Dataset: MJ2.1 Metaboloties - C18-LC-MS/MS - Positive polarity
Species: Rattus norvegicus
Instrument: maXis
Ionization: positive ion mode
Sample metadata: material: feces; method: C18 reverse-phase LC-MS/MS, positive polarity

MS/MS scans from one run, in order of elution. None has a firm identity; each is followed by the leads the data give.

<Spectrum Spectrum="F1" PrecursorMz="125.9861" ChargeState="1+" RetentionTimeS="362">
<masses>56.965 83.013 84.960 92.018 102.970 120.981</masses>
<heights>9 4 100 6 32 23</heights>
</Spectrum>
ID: Likely calcium adduct ion: CaC3H4NO2+.

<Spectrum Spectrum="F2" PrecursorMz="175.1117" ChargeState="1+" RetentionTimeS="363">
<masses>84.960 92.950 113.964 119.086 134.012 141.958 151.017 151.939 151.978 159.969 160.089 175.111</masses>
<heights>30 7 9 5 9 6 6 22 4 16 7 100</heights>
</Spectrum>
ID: Tentative composition C12H15O+. Possibly formed in the source.

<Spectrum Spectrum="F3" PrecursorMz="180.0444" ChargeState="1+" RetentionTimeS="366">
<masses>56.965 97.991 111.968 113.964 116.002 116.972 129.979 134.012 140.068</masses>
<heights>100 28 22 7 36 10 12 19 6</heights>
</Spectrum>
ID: Likely calcium adduct ion: CaC6H10N3O+.

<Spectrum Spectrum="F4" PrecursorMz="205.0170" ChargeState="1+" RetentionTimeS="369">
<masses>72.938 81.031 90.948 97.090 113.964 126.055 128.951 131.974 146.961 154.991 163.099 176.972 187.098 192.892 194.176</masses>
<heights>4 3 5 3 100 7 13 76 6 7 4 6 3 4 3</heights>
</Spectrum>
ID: Reads as inorganic or metal-containing ion.

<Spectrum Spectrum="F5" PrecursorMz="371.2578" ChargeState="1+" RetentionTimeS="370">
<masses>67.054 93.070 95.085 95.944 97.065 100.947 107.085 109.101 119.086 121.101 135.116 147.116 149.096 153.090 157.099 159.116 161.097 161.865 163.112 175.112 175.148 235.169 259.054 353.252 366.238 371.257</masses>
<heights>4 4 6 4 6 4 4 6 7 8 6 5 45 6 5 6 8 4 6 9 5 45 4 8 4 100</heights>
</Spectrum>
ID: [M+H]+ of C24H34O3, probably 3-oxochola-4,6-dien-24-oate, CC(CCC(=O)O)C1CCC2C3C=CC4=CC(=O)CCC4(C)C3CCC12C. Class: Steroids and steroid derivatives.
Ranked candidates for C24H34O3 [M+H]+: 3-oxochola-4,6-dien-24-oate, CC(CCC(=O)O)C1CCC2C3C=CC4=CC(=O)CCC4(C)C3CCC12C 0.84; something else 0.16
Peak assignments: m/z 67.054 C5H7+; m/z 93.070 C7H9+; m/z 95.085 C7H11+; m/z 97.065 C6H9O+; m/z 107.085 C8H11+; m/z 109.101 C8H13+; m/z 119.086 C9H11+; m/z 121.101 C9H13+; m/z 135.116 C10H15+; m/z 147.116 C11H15+; m/z 149.096 C10H13O+; m/z 153.090 C9H13O2+; m/z 159.116 C12H15+; m/z 161.097 C11H13O+; m/z 163.112 C11H15O+; m/z 175.112 C12H15O+ (loss of C12H20O2); m/z 175.148 C13H19+ (loss of C11H16O3); m/z 235.169 C15H23O2+ (loss of C9H12O); m/z 371.257 precursor

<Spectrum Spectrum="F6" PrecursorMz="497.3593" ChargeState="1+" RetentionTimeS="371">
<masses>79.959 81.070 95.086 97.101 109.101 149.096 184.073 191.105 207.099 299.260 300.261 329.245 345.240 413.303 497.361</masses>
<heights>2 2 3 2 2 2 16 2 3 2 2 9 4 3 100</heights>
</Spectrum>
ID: Ranked ion formulas (unconfirmed): C30H50NaO4+ (score 0.46, explains 82%). By mass alone: 149.096 C10H13O+, 109.101 C8H13+, 97.101 C7H13+, 95.086 C7H11+, 81.070 C6H9+.

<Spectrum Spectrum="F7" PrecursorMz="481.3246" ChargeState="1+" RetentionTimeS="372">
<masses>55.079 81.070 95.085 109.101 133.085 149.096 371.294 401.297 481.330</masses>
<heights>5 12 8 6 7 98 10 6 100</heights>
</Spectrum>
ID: By mass alone: 149.096 C10H13O+, 109.101 C8H13+, 95.085 C7H11+, 81.070 C6H9+.

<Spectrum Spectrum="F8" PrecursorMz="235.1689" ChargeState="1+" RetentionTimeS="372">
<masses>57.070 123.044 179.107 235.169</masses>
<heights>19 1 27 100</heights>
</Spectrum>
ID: [M+H]+ of C15H22O2, probably 3,5-Ditert-butyl-4-hydroxybenzaldehyde, CC(C)(C)c1cc(C=O)cc(C(C)(C)C)c1O.
Ranked candidates for C15H22O2 [M+H]+: 3,5-Ditert-butyl-4-hydroxybenzaldehyde, CC(C)(C)c1cc(C=O)cc(C(C)(C)C)c1O 0.79; 3,5-Di-tert-butylsalicylaldehyde, CC(C)(C)c1cc(C=O)c(O)c(C(C)(C)C)c1 0.06; something else 0.15
Peak assignments: m/z 57.070 C4H9+ (loss of C11H14O2); m/z 179.107 C11H15O2+ (loss of C4H8); m/z 235.169 precursor

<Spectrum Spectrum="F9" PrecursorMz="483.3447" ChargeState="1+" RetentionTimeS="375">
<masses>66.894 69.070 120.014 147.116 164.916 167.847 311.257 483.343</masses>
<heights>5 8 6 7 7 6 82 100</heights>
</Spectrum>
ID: Ion C29H48NaO4+, likely [M+Na]+ of C29H48O4; structure open. This ion alone may not settle the call.
Peak assignments: m/z 69.070 C5H9+; m/z 147.116 C11H15+; m/z 311.257 C19H35O3+ (loss of C10H13NaO); m/z 483.343 precursor

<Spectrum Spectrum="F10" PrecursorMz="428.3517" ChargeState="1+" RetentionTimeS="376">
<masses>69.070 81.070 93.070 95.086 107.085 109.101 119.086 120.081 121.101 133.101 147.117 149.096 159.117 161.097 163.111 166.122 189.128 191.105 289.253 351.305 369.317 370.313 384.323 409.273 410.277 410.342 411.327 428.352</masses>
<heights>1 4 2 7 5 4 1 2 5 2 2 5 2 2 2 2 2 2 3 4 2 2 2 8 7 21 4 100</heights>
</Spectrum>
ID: Tentative composition C28H46NO2+.
Peak assignments: m/z 69.070 C5H9+; m/z 81.070 C6H9+; m/z 93.070 C7H9+; m/z 95.086 C7H11+; m/z 107.085 C8H11+; m/z 109.101 C8H13+; m/z 119.086 C9H11+; m/z 120.081 C8H10N+; m/z 121.101 C9H13+; m/z 133.101 C10H13+; m/z 147.117 C11H15+; m/z 149.096 C10H13O+; m/z 159.117 C12H15+; m/z 161.097 C11H13O+; m/z 163.111 C11H15O+; m/z 166.122 C10H16NO+; m/z 189.128 C13H17O+; m/z 289.253 C20H33O+ (loss of C8H13NO); m/z 351.305 C26H39+ (loss of C2H7NO2); m/z 410.342 C28H44NO+ (loss of H2O); m/z 428.352 precursor

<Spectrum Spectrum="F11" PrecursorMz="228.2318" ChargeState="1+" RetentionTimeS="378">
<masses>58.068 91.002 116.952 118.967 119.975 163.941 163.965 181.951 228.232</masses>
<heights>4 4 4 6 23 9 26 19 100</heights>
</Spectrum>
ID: Reads as inorganic or metal-containing ion.

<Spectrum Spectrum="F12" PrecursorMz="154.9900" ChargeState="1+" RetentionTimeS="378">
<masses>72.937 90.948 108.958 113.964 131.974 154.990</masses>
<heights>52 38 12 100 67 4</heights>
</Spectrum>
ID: Reads as inorganic or metal-containing ion.

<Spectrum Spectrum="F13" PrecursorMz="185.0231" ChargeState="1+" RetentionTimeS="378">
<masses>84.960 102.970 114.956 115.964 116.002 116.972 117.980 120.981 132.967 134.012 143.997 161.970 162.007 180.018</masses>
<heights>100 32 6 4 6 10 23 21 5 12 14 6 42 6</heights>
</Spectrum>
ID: Likely calcium adduct ion: CaC5H9N2O3+.

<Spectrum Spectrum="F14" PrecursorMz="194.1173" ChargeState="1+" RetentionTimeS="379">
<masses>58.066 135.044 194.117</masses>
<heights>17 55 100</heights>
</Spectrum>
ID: [M]+ of C11H16NO2; best candidate, uncertain: (4-carboxyphenyl)methyl-trimethylazanium, C[N+](C)(C)Cc1ccc(C(=O)O)cc1.
Ranked candidates for C11H16NO2 [M]+: (4-carboxyphenyl)methyl-trimethylazanium, C[N+](C)(C)Cc1ccc(C(=O)O)cc1 0.58; (3-carboxyphenyl)methyl-trimethylazanium, C[N+](C)(C)Cc1cccc(C(=O)O)c1 0.06; something else 0.36
Peak assignments: m/z 58.066 C3H8N+ (loss of C8H8O2); m/z 135.044 C8H7O2+ (loss of C3H9N); m/z 194.117 precursor

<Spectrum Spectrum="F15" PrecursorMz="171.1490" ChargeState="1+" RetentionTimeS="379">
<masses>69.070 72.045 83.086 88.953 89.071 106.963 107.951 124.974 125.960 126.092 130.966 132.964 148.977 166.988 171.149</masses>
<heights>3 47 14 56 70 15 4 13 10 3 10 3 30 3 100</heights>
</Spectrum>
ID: Ion C9H19N2O+, likely [M+H]+ of C9H18N2O; structure open.

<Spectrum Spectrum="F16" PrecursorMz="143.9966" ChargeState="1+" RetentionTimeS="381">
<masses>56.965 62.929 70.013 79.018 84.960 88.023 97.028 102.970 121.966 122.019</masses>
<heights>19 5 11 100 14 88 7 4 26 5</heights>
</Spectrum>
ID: By mass alone: 97.028 C5H5O2+, 79.018 C5H3O+.

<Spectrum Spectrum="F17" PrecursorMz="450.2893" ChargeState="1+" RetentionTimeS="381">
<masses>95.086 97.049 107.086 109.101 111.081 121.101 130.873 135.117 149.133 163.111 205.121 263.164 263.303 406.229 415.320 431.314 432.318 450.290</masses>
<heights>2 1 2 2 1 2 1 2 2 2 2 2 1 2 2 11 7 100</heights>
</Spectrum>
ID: Tentative composition C22H44NO6S+. A better scan would help confirm this.

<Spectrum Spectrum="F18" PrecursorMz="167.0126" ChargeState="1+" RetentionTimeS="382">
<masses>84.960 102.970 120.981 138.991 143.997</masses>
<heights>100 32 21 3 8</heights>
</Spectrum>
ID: Reads as inorganic or metal-containing ion.

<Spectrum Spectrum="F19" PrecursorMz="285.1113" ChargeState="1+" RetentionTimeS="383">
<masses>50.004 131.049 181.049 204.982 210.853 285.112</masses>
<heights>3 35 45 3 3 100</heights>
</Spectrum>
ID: Tentatively Flavokawain b, COc1cc(O)c(C(=O)C=Cc2ccccc2)c(OC)c1 or a related isomer (C17H16O4, [M+H]+).
Ranked candidates for C17H16O4 [M+H]+: Alpinetin Methyl Ether, COc1cc(OC)c2c(c1)OC(c1ccccc1)CC2=O 0.28; Flavokawain b, COc1cc(O)c(C(=O)C=Cc2ccccc2)c(OC)c1 0.10; COc1cc2c(c(O)c1C)C(=O)CC(c1ccccc1)O2 0.04; 2',4'-dihydroxy-3'-methyl-6'-methoxychalcone, COc1cc(O)c(C)c(O)c1C(=O)C=Cc1ccccc1 0.03; something else 0.55
Peak assignments: m/z 131.049 C9H7O+ (loss of C8H10O3); m/z 181.049 C9H9O4+ (loss of C8H8); m/z 285.112 precursor
